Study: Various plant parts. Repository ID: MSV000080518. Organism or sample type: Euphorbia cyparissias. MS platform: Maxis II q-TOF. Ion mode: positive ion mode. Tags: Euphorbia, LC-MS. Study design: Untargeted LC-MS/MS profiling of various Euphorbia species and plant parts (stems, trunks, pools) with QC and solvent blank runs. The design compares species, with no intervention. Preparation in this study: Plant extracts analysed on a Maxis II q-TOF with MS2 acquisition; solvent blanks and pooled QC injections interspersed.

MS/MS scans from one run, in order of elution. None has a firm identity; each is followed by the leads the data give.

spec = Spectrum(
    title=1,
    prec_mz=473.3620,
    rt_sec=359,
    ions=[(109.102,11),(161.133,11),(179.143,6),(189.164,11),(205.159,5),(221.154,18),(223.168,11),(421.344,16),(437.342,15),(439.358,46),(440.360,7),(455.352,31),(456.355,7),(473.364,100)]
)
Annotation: Composition C30H49O4+; not identified further. Estimated probability 1.00.
Assigned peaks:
- m/z 109.102 C8H13+
- m/z 161.133 C12H17+
- m/z 179.143 C12H19O+
- m/z 189.164 C14H21+
- m/z 205.159 C14H21O+
- m/z 221.154 C14H21O2+
- m/z 223.168 C14H23O2+
- m/z 437.342 C30H45O2+ (2 H2O lost)
- m/z 455.352 C30H47O3+ (H2O lost)
- m/z 473.364 precursor

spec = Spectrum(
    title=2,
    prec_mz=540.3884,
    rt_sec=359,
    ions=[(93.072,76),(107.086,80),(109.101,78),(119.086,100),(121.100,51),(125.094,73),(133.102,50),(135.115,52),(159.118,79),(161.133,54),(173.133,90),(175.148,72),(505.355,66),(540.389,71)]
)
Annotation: C30H54NO7+; most likely C30H50O7 as [M+NH4]+. No structure assigned. Estimated probability 0.86.
Assigned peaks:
- m/z 107.086 C8H11+
- m/z 109.101 C8H13+
- m/z 119.086 C9H11+
- m/z 125.094 C8H13O+
- m/z 135.115 C10H15+
- m/z 159.118 C12H15+
- m/z 161.133 C12H17+
- m/z 173.133 C13H17+
- m/z 175.148 C13H19+
- m/z 505.355 C30H49O6+ (H2O + NH3 lost)
- m/z 540.389 precursor

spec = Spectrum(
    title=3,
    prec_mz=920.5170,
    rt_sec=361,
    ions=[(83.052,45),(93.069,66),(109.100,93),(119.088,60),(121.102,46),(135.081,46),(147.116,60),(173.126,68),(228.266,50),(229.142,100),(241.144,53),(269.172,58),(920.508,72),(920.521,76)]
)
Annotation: No annotation.

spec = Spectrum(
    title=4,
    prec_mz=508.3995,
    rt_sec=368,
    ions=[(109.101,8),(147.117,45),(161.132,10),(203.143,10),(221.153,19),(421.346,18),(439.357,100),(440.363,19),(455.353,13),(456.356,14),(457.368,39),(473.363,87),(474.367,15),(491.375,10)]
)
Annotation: C30H54NO5+; most likely C30H50O5 as [M+NH4]+. No structure assigned.

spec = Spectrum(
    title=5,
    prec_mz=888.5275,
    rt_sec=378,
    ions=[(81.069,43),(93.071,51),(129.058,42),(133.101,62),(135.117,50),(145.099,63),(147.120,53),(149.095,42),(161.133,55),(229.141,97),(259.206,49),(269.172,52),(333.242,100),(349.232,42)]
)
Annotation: Small ions: 135.117 C10H15+, 93.071 C7H9+.

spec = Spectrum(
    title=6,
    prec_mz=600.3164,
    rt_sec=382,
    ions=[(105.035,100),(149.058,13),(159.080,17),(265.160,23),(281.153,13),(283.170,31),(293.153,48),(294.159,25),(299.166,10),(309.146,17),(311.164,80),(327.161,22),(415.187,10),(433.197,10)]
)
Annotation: Composition C33H46NO9+; not identified further. This scan alone may not settle the call. Estimated probability 0.97.
Assigned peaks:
- m/z 105.035 C7H5O+
- m/z 149.058 C9H9O2+
- m/z 159.080 C11H11O+
- m/z 265.160 C19H21O+
- m/z 281.153 C19H21O2+
- m/z 283.170 C19H23O2+
- m/z 293.153 C20H21O2+
- m/z 309.146 C20H21O3+
- m/z 311.164 C20H23O3+

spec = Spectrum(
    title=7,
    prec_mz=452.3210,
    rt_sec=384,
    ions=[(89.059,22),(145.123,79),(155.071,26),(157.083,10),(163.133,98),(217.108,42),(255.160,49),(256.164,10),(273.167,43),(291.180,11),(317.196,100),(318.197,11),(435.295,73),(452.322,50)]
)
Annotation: Composition C22H46NO8+; not identified further. Estimated probability 0.98.
Assigned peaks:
- m/z 89.059 C4H9O2+
- m/z 145.123 C8H17O2+
- m/z 155.071 C8H11O3+
- m/z 163.133 C8H19O3+
- m/z 217.108 C10H17O5+
- m/z 291.180 C14H27O6+
- m/z 435.295 C22H43O8+ (NH3 lost)
- m/z 452.322 precursor

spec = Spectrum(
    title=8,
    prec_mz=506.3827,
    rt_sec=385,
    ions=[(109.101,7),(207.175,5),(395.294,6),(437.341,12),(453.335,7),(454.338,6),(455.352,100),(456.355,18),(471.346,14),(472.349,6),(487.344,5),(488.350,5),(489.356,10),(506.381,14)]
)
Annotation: C30H52NO5+; most likely C30H48O5 as [M+NH4]+. No structure assigned.

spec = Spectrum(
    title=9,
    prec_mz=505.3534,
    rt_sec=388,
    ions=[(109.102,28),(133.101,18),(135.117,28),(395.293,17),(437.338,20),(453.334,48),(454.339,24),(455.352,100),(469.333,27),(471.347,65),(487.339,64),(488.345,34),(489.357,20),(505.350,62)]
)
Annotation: Composition C30H49O6+; not identified further. Another ion of the same compound would help confirm this. Estimated probability 0.92.
Assigned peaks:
- m/z 109.102 C8H13+
- m/z 135.117 C10H15+
- m/z 395.293 C27H39O2+
- m/z 469.333 C30H45O4+ (2 H2O lost)
- m/z 487.339 C30H47O5+ (H2O lost)
- m/z 505.350 precursor

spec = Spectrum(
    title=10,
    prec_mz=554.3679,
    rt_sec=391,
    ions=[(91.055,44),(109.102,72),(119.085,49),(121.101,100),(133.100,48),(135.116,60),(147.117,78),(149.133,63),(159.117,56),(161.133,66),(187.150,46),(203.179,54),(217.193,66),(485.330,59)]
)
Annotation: Best ion formula, uncertain: C30H52NO8+. This scan alone may not settle the call. Estimated probability 0.79.
Assigned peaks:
- m/z 91.055 C7H7+
- m/z 109.102 C8H13+
- m/z 119.085 C9H11+
- m/z 135.116 C10H15+
- m/z 147.117 C11H15+
- m/z 149.133 C11H17+
- m/z 159.117 C12H15+
- m/z 161.133 C12H17+
- m/z 187.150 C14H19+
- m/z 203.179 C15H23+
- m/z 217.193 C16H25+

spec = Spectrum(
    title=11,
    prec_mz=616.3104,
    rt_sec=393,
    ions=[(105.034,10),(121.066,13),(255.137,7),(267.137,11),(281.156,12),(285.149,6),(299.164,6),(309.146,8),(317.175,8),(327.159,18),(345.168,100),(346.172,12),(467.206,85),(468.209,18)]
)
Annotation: C33H46NO10+; most likely C33H42O10 as [M+NH4]+. No structure assigned. This scan alone may not settle the call. Estimated probability 0.90.
Assigned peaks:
- m/z 105.034 C7H5O+
- m/z 121.066 C8H9O+
- m/z 255.137 C17H19O2+
- m/z 267.137 C18H19O2+
- m/z 285.149 C18H21O3+
- m/z 299.164 C19H23O3+
- m/z 309.146 C20H21O3+
- m/z 317.175 C19H25O4+
- m/z 327.159 C20H23O4+
- m/z 345.168 C20H25O5+
- m/z 467.206 C27H31O7+

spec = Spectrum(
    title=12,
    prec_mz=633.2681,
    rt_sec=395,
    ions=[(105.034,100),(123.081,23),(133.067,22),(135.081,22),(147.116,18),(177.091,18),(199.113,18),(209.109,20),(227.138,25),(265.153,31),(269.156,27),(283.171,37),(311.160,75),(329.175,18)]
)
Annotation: Best ion formula, uncertain: C36H41O10+. Estimated probability 0.57.
Assigned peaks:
- m/z 105.034 C7H5O+
- m/z 123.081 C8H11O+
- m/z 135.081 C9H11O+
- m/z 147.116 C11H15+
- m/z 177.091 C11H13O2+
- m/z 199.113 C14H15O+
- m/z 269.156 C18H21O2+
- m/z 283.171 C19H23O2+
- m/z 311.160 C20H23O3+
- m/z 329.175 C20H25O4+
Possible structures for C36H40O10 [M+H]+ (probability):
- orthosiphonone D, C=CC1(C)CC(=O)C2C(O)(C1=O)C(OC(C)=O)CC1C(C)(C)C(OC(=O)c3ccccc3)C(O)C(OC(=O)c3ccccc3)C12C (38%)
- C=CC1(C)CC(=O)C2C(O)(C1=O)C(OC(C)=O)CC1C(C)(C)C(OC(=O)c3ccccc3)C(OC(=O)c3ccccc3)C(O)C12C (3%)
- none of these (59%)

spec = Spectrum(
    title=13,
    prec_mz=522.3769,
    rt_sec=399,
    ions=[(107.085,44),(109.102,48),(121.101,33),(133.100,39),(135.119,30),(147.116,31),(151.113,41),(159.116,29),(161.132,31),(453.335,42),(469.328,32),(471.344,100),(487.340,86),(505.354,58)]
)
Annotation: C30H52NO6+; most likely C30H48O6 as [M+NH4]+. No structure assigned. Estimated probability 0.94.
Assigned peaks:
- m/z 107.085 C8H11+
- m/z 109.102 C8H13+
- m/z 147.116 C11H15+
- m/z 151.113 C10H15O+
- m/z 159.116 C12H15+
- m/z 161.132 C12H17+
- m/z 469.328 C30H45O4+ (2 H2O + NH3 lost)
- m/z 487.340 C30H47O5+ (H2O + NH3 lost)
- m/z 505.354 C30H49O6+ (NH3 lost)

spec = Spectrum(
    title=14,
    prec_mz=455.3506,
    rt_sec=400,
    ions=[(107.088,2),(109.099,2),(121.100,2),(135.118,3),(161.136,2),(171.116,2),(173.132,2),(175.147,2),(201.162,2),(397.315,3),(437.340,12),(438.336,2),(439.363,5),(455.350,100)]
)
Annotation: C30H47O3+; most likely C30H46O3 as [M+H]+. No structure assigned. Estimated probability 0.75.
Assigned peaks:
- m/z 109.099 C8H13+
- m/z 135.118 C10H15+
- m/z 171.116 C13H15+
- m/z 173.132 C13H17+
- m/z 175.147 C13H19+
- m/z 201.162 C15H21+
- m/z 437.340 C30H45O2+ (H2O lost)
- m/z 455.350 precursor

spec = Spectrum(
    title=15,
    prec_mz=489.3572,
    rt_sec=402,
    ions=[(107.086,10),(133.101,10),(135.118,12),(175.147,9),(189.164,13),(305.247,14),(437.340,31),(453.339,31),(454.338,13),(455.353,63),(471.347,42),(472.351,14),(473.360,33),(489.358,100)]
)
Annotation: Composition C30H49O5+; not identified further.
